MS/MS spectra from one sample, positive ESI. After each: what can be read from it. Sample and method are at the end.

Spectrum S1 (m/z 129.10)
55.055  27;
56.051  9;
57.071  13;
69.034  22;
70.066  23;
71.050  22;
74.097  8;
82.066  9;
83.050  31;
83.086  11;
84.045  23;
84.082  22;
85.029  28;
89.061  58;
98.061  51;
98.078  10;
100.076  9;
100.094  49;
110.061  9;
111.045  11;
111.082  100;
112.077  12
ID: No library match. No formula scored well. Fragments with one fitting formula: 74.097 C4H12N+. RT = 1.7 min

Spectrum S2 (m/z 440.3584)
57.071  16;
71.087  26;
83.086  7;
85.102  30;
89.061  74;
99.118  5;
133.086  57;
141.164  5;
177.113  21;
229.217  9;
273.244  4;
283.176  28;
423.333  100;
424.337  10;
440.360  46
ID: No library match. No formula scored well. Fragments with one fitting formula: 133.086 C6H13O3+, 99.118 C7H15+, 89.061 C4H9O2+, 85.102 C6H13+, 83.086 C6H11+, 71.087 C5H11+. Possible markers: 133.086 (polyethylene glycol unit), 89.061 (polyethylene glycol unit). RT = 1.7 min

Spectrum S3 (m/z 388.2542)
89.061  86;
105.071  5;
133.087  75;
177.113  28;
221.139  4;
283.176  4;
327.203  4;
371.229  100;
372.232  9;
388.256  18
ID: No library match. No formula scored well. Fragments with one fitting formula: 133.087 C6H13O3+, 105.071 C8H9+, 89.061 C4H9O2+. Possible markers: 133.087 (polyethylene glycol unit), 89.061 (polyethylene glycol unit). RT = 1.9 min

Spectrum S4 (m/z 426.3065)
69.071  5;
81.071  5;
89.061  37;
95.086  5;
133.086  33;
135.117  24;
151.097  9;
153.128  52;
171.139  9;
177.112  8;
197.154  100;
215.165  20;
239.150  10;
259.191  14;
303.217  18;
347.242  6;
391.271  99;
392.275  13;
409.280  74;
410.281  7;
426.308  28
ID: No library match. No formula scored well. Fragments with one fitting formula: 171.139 C10H19O2+, 153.128 C10H17O+, 135.117 C10H15+, 133.086 C6H13O3+, 95.086 C7H11+, 89.061 C4H9O2+, 81.071 C6H9+. Possible markers: 133.086 (polyethylene glycol unit), 89.061 (polyethylene glycol unit). RT = 1.9 min

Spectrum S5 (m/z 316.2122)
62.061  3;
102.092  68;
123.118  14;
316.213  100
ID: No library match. No formula scored well. Fragments with one fitting formula: 123.118 C9H15+, 102.092 C5H12NO+. RT = 1.9 min

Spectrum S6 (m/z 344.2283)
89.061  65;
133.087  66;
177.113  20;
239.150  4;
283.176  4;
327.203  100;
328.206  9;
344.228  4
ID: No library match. No formula scored well. Fragments with one fitting formula: 133.087 C6H13O3+, 89.061 C4H9O2+. Possible markers: 133.087 (polyethylene glycol unit), 89.061 (polyethylene glycol unit). RT = 1.9 min

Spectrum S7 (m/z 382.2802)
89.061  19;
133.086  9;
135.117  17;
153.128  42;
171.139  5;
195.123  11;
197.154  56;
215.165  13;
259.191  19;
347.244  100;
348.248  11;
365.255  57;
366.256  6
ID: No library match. No formula scored well. Fragments with one fitting formula: 153.128 C10H17O+, 135.117 C10H15+, 133.086 C6H13O3+, 89.061 C4H9O2+. Possible markers: 89.061 (polyethylene glycol unit). RT = 1.9 min

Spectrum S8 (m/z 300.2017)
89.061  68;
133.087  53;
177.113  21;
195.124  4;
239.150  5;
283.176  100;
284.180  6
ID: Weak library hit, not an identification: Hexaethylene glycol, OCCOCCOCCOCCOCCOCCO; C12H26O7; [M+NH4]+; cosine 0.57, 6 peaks. No formula scored well. Fragments with one fitting formula: 89.061 C4H9O2+. Possible markers: 89.061 (polyethylene glycol unit). RT = 1.9 min

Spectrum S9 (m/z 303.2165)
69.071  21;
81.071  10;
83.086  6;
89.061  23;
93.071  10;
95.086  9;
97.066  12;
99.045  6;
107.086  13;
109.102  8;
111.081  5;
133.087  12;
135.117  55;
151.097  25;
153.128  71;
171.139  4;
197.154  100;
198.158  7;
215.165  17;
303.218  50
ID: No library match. No formula scored well. Fragments with one fitting formula: 153.128 C10H17O+, 135.117 C10H15+, 133.087 C6H13O3+, 107.086 C8H11+, 97.066 C6H9O+, 89.061 C4H9O2+, 81.071 C6H9+, 69.071 C5H9+. Possible markers: 89.061 (polyethylene glycol unit). RT = 1.9 min

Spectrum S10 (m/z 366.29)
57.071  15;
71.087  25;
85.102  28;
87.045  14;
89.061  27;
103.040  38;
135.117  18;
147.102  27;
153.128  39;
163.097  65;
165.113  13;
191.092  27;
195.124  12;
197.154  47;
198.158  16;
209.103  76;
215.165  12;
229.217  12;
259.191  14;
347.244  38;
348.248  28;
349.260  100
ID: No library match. No formula scored well. Fragments with one fitting formula: 153.128 C10H17O+, 147.102 C7H15O3+, 135.117 C10H15+, 103.040 C4H7O3+, 89.061 C4H9O2+, 87.045 C4H7O2+, 85.102 C6H13+, 71.087 C5H11+. Possible markers: 89.061 (polyethylene glycol unit). RT = 1.9 min

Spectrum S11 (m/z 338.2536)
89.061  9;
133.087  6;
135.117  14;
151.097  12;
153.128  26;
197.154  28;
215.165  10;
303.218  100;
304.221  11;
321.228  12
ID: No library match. No formula scored well. Fragments with one fitting formula: 153.128 C10H17O+, 135.117 C10H15+, 133.087 C6H13O3+, 89.061 C4H9O2+. RT = 1.9 min

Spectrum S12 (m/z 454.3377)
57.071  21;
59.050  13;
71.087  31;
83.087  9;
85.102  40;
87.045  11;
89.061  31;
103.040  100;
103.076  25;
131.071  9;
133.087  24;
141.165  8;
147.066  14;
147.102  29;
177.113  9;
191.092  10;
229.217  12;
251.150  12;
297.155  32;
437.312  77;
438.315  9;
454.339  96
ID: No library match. No formula scored well. Fragments with one fitting formula: 147.102 C7H15O3+, 133.087 C6H13O3+, 103.076 C5H11O2+, 103.040 C4H7O3+, 89.061 C4H9O2+, 87.045 C4H7O2+, 85.102 C6H13+, 71.087 C5H11+. Possible markers: 133.087 (polyethylene glycol unit), 89.061 (polyethylene glycol unit). RT = 1.9 min

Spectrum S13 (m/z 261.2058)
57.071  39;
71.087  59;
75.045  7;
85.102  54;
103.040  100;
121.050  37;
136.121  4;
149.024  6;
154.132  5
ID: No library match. No formula scored well. Fragments with one fitting formula: 121.050 C4H9O4+, 103.040 C4H7O3+, 85.102 C6H13+, 71.087 C5H11+. RT = 2.0 min

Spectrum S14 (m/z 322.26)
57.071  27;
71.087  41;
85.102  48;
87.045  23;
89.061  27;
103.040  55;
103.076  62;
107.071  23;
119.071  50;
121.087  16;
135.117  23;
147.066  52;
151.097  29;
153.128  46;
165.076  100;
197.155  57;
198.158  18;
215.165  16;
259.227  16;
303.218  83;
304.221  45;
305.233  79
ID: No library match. No formula scored well. Fragments with one fitting formula: 119.071 C5H11O3+, 107.071 C4H11O3+, 103.076 C5H11O2+, 103.040 C4H7O3+, 89.061 C4H9O2+, 87.045 C4H7O2+, 85.102 C6H13+, 71.087 C5H11+. Possible markers: 89.061 (polyethylene glycol unit). RT = 2.0 min

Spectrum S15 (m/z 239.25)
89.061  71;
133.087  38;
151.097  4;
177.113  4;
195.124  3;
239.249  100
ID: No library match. No formula scored well. RT = 2.0 min

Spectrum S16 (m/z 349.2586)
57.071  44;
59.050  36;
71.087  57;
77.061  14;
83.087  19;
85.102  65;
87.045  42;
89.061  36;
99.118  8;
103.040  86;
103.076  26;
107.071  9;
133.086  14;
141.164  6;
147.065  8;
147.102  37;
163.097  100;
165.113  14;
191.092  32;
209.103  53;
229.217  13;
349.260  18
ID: Reads as magnesium adduct ion (MgC18H35N3O2+). RT = 2.0 min

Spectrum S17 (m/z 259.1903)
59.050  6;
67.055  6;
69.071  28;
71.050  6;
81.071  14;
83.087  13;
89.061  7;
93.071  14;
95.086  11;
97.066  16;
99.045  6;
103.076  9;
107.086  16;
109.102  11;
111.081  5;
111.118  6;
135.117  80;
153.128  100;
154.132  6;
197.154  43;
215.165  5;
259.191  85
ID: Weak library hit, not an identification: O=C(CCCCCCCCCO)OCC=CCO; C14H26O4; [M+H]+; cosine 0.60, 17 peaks. No formula scored well. Fragments with one fitting formula: 153.128 C10H17O+, 109.102 C8H13+, 103.076 C5H11O2+, 97.066 C6H9O+, 95.086 C7H11+, 89.061 C4H9O2+, 83.087 C6H11+, 81.071 C6H9+. RT = 2.0 min

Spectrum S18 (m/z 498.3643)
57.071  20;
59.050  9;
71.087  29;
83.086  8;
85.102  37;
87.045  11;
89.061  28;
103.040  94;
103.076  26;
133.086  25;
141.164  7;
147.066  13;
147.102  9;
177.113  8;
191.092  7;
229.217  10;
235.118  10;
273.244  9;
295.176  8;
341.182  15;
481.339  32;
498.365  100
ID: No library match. No formula scored well. Fragments with one fitting formula: 147.102 C7H15O3+, 133.086 C6H13O3+, 103.076 C5H11O2+, 103.040 C4H7O3+, 89.061 C4H9O2+, 87.045 C4H7O2+, 85.102 C6H13+, 71.087 C5H11+. Possible markers: 133.086 (polyethylene glycol unit), 89.061 (polyethylene glycol unit). RT = 2.0 min

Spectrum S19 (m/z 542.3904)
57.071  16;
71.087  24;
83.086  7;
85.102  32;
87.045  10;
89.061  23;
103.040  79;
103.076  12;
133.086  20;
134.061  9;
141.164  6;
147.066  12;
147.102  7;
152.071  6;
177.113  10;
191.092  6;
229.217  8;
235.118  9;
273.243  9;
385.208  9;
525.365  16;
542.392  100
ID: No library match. No formula scored well. Fragments with one fitting formula: 147.102 C7H15O3+, 133.086 C6H13O3+, 103.076 C5H11O2+, 103.040 C4H7O3+, 89.061 C4H9O2+, 87.045 C4H7O2+, 85.102 C6H13+, 83.086 C6H11+. Possible markers: 133.086 (polyethylene glycol unit), 89.061 (polyethylene glycol unit). RT = 2.0 min

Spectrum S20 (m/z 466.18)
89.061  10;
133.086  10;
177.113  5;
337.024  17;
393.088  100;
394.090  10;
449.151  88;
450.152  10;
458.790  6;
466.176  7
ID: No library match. No formula scored well. Fragments with one fitting formula: 133.086 C6H13O3+, 89.061 C4H9O2+. RT = 2.0 min

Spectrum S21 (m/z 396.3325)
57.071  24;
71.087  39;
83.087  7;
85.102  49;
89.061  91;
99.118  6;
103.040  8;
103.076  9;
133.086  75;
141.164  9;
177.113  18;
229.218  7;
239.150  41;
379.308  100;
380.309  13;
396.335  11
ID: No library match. No formula scored well. Fragments with one fitting formula: 141.164 C10H21+, 133.086 C6H13O3+, 103.076 C5H11O2+, 103.040 C4H7O3+, 99.118 C7H15+, 89.061 C4H9O2+, 85.102 C6H13+, 71.087 C5H11+. Possible markers: 133.086 (polyethylene glycol unit), 89.061 (polyethylene glycol unit). RT = 2.0 min

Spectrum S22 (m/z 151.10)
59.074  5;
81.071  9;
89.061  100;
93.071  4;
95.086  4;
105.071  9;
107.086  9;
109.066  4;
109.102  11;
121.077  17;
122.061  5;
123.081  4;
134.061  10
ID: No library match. No formula scored well. Fragments with one fitting formula: 122.061 C7H8NO+, 121.077 C7H9N2+, 109.102 C8H13+, 107.086 C8H11+, 105.071 C8H9+, 81.071 C6H9+. RT = 2.0 min

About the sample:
Species: Microbacterium_sp
Mass spectrometer: Q Exactive
Preparation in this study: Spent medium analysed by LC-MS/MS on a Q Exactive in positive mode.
Strain: URHA0036
Treatment: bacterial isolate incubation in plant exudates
Method: Q Exactive, positive mode, LC-MS/MS
Material: spent medium
Dataset: Avena isolates exudates uptake
Tags: Avena, isolates, exudates, uptake
